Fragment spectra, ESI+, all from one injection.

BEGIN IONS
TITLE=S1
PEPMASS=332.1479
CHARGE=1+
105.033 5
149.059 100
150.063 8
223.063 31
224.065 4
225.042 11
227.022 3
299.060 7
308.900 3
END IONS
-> Tentative composition C18H22NO5+. Another ion of the same compound would help confirm this. Estimated probability 0.70. RT = 564 s

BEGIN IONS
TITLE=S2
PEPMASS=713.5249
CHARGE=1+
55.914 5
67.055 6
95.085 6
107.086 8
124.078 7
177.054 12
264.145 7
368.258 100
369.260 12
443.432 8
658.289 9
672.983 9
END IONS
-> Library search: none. No formula scored well. By mass alone: 107.086 C8H11+, 95.085 C7H11+, 67.055 C5H7+. RT = 565 s

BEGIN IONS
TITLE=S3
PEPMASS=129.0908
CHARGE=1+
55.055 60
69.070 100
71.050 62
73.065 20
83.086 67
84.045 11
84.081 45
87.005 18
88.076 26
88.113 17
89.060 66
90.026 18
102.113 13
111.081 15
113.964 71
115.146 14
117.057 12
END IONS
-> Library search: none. No formula scored well. Precursor loses H2O to 111.081, CH2O2 to 83.086, C2H4O2 to 69.070. By mass alone: 89.060 C4H9O2+, 83.086 C6H11+, 71.050 C4H7O+, 69.070 C5H9+, 55.055 C4H7+. Possible markers: 89.060 (polyethylene glycol unit). RT = 632 s

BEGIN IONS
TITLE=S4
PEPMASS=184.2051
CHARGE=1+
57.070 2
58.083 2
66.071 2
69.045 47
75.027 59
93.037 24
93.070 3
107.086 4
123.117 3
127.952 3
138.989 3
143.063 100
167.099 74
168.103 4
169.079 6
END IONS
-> Tentative composition C12H26N+. Much of the strong signal is not assigned to this ion. RT = 681 s

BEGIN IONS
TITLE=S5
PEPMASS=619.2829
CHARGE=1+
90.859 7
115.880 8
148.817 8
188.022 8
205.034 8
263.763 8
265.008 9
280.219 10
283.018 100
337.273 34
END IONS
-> Tentatively the lipid LPI 18:2 (C27H49O12P, [M+Na]+). Another ion of the same compound would help confirm this. Estimated probability 0.55. RT = 831 s

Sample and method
The study covers: Bacteria, Fungi
Instrument: Q Exactive Plus
Study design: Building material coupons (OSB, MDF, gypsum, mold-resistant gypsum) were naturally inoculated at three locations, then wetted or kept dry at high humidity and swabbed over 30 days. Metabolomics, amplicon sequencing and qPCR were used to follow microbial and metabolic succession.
Material: building material coupon swab
Setting: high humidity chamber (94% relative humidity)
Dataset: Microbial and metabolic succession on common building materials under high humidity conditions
Tags: metabolomics, built environment
MassIVE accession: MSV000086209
